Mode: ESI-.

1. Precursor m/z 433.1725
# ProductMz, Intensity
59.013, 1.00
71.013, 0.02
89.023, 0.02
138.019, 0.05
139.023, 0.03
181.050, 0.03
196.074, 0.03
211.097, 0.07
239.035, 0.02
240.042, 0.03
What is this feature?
Tentative formulas, best first: C20H25N4O7- (score 0.52, explains 89%). The first would be C20H26N4O7 as [M-H]-. If C20H25N4O7-: fragments: 211.097 C11H15O4-, 138.019 C6H4NO3-. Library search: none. Collision energy 27.5.

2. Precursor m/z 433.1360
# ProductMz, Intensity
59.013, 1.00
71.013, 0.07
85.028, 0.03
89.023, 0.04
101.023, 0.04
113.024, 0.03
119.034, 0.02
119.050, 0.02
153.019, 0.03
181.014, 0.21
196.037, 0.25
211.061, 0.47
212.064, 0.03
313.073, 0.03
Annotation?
C18H25O12-; most likely C16H22O10 as [M+CH3COO]-. No structure assigned. Collision energy 27.5.

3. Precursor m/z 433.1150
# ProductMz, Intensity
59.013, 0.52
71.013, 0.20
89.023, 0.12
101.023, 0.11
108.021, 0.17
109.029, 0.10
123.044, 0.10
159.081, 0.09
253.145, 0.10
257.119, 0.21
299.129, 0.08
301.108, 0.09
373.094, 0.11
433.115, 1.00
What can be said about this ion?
Precursor loses C2H4O2 to 373.094. Low-mass fragments fit 108.021 C4H2N3O-. Tentative formulas, best first: C22H17N4O6- (score 0.31, explains 91%). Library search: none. Collision energy 27.5.

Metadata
Source given for the study: Lespedeza thunbergii subsp. Formosa
MS platform: Q Exactive
Project: Reference metabolome of Lespedeza thunbergii subsp. Formosa, several tissues, redundant spectra removed
